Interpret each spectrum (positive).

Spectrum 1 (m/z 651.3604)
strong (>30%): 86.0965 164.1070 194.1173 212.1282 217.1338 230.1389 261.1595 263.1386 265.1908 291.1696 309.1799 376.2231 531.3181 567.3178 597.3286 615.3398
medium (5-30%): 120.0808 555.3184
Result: Ion C32H51N4O10+, likely [M+H]+ of C32H50N4O10; structure open. Estimated probability 0.85. RT = 3.0 min.
Annotated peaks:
  615.3398 C32H47N4O8+ loss of 2 H2O
  597.3286 C32H45N4O7+ loss of 3 H2O
  376.2231 C20H30N3O4+
  309.1799 C16H25N2O4+
  291.1696 C16H23N2O3+
  265.1908 C15H25N2O2+
  263.1386 C14H19N2O3+
  261.1595 C15H21N2O2+
  230.1389 C11H20NO4+
  217.1338 C13H17N2O+
  212.1282 C11H18NO3+
  194.1173 C11H16NO2+
  164.1070 C10H14NO+
  120.0808 C8H10N+
  86.0965 C5H12N+

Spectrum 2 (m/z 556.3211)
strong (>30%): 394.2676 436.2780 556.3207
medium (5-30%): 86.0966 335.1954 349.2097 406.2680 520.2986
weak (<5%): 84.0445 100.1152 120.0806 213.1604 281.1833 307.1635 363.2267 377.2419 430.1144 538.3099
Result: Neutral losses: 2 H2O to 520.2986, C6H10O5 to 394.2676. Low-mass fragments fit 120.0806 C8H10N+, 86.0966 C5H12N+. Formula: undetermined. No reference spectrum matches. RT = 3.1 min

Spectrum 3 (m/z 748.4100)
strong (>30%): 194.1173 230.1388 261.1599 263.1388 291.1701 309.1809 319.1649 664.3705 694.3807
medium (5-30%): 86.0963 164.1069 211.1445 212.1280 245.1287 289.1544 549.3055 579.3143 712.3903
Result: Neutral losses: 2 H2O to 712.3903, 3 H2O to 694.3807. Low-mass fragments fit 86.0963 C5H12N+. Formula: undetermined. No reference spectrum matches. RT = 3.1 min

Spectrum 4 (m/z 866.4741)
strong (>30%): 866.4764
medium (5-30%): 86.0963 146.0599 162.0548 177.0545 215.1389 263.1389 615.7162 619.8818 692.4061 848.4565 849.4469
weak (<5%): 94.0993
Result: Ion C41H65N9NaO10+, likely [M+Na]+ of C41H65N9O10; structure open. Another ion of the same compound would help confirm this. Estimated probability 0.84. RT = 3.1 min.
Annotated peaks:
  866.4764 C41H65N9NaO10+ precursor
  849.4469 C41H62N8NaO10+ loss of NH3
  215.1389 C10H19N2O3+
  177.0545 C10H9O3+
  162.0548 C9H8NO2+
  146.0599 C9H8NO+
  86.0963 C5H12N+

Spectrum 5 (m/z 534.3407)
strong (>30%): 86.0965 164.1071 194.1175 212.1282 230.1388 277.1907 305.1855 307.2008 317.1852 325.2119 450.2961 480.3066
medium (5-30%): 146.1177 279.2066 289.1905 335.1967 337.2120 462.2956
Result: Low-mass fragments fit 86.0965 C5H12N+. Formula: undetermined. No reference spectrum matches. RT = 3.1 min

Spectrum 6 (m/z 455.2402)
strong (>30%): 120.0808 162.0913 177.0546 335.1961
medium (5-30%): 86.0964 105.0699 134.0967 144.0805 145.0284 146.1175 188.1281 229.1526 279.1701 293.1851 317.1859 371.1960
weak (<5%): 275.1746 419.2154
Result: Ion C22H35N2O8+, likely [M+H]+ of C22H34N2O8; structure open. Estimated probability 0.77. RT = 3.2 min.
Annotated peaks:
  419.2154 C22H31N2O6+ loss of 2 H2O
  371.1960 C21H27N2O4+ loss of CH8O4
  335.1961 C18H27N2O4+
  317.1859 C18H25N2O3+
  293.1851 C16H25N2O3+
  279.1701 C15H23N2O3+
  275.1746 C16H23N2O2+
  188.1281 C9H18NO3+
  177.0546 C10H9O3+
  162.0913 C10H12NO+
  146.1175 C7H16NO2+
  145.0284 C9H5O2+
  144.0805 C10H10N+
  134.0967 C9H12N+
  120.0808 C8H10N+
  105.0699 C8H9+
  86.0964 C5H12N+

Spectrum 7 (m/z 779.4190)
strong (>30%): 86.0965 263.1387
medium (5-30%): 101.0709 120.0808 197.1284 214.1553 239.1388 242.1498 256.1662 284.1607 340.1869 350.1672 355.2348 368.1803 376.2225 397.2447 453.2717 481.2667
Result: Low-mass fragments fit 120.0808 C8H10N+, 101.0709 C4H9N2O+, 86.0965 C5H12N+. Formula: undetermined. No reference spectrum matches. RT = 3.2 min

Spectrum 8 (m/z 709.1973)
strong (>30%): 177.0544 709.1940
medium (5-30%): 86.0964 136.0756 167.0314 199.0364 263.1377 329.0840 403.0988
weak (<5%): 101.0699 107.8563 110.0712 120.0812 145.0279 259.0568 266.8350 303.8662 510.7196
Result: Low-mass fragments fit 120.0812 C8H10N+, 101.0699 C4H9N2O+, 86.0964 C5H12N+. Formula: undetermined. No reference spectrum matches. RT = 3.2 min

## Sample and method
Sample origin: Zea mays
MS platform: Q-Exactive
Preparation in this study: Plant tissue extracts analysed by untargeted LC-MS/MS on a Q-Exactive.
Sample metadata: time: time point T3; treatment: uninoculated control; material: seed
Project: Corn Time Laps II
Keywords: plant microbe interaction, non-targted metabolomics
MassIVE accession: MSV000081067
